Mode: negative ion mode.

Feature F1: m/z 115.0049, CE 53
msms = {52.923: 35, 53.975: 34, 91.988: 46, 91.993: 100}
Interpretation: Likely inorganic or metal-containing ion. (p = 0.65). Observed at 209 s.

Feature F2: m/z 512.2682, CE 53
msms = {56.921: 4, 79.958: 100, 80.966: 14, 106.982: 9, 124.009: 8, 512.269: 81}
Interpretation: Best ion formula, uncertain: C26H42NO7S-. The call may need more than this one scan. (p = 0.72). Observed at 332 s.
Peaks:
- 80.966: HO3S-
- 512.269: C26H42NO7S- precursor

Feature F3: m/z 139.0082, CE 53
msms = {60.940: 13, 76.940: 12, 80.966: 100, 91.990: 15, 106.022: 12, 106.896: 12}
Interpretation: Likely inorganic or metal-containing ion. (p = 0.65). Observed at 405 s.

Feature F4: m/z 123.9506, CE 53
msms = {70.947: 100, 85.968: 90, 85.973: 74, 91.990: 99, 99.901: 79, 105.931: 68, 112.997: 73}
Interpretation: Likely inorganic or metal-containing ion. (p = 0.65). Observed at 564 s.

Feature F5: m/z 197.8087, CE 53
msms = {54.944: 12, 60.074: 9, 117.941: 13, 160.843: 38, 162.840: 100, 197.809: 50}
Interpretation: Likely inorganic or metal-containing ion. (p = 0.65). Observed at 631 s.

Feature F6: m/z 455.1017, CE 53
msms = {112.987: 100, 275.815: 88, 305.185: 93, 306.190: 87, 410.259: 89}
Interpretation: Best ion formula, uncertain: C14H24NaO15-. Another ion of the same compound would help confirm this. Some main peaks are unassigned, so the spectrum may be mixed. Observed at 704 s.

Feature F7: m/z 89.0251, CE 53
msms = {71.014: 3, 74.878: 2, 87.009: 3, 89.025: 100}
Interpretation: Ion C3H5O3-, likely [M-H]- of C3H6O3; structure open. Observed at 1160 s.

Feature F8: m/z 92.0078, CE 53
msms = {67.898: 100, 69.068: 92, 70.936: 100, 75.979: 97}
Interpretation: Likely inorganic or metal-containing ion. (p = 0.65). Observed at 1204 s.

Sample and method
MS platform: Thermo Q Exactive Orbitrap
Run type: pooled QC
This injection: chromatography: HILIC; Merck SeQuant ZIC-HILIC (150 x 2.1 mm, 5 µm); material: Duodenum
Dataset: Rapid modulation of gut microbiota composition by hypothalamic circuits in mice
